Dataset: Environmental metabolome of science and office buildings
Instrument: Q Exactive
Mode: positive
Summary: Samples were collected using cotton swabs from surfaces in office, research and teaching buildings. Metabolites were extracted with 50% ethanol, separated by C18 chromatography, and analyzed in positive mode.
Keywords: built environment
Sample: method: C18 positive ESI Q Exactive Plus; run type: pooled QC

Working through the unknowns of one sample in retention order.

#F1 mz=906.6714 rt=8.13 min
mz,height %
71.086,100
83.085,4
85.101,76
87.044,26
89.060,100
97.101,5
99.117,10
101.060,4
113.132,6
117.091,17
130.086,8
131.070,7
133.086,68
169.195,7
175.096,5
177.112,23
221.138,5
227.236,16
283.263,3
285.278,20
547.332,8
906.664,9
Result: C45H96NO16+; most likely C45H92O16 as [M+NH4]+. No structure assigned. Likely class: Organooxygen compounds. Confidence 0.90.

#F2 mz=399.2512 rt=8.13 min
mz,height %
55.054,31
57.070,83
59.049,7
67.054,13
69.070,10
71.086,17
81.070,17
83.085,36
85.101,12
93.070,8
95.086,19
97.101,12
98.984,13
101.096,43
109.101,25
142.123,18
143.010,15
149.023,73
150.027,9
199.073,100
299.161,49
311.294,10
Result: Tentatively Tri(butoxyethyl)phosphate, CCCCOCCOP(=O)(OCCOCCCC)OCCOCCCC (C18H39O7P, [M+H]+). This scan alone may not settle the call. Confidence 0.56.
Structure candidates for C18H39O7P [M+H]+, most likely first: Tri(butoxyethyl)phosphate, CCCCOCCOP(=O)(OCCOCCCC)OCCOCCCC 56% | tris[2-(2-methylpropoxy)ethyl] phosphate, CC(C)COCCOP(=O)(OCCOCC(C)C)OCCOCC(C)C 3% | not listed 41%

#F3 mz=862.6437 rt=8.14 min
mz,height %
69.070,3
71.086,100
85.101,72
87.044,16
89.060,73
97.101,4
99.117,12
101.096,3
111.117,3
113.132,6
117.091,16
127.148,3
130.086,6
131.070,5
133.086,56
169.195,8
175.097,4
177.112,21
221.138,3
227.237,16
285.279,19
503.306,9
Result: C43H92NO15+; most likely C43H88O15 as [M+NH4]+. No structure assigned. Confidence 0.78.
Structure candidates for C43H88O15 [M+NH4]+, most likely first: CCCCCCCCCCCCOCC(C)OCC(C)OCC(C)OCCOCCOCCOCCOCCOCCOCCOCCOCCOCCOCCO (in silico) 15% | not listed 85%
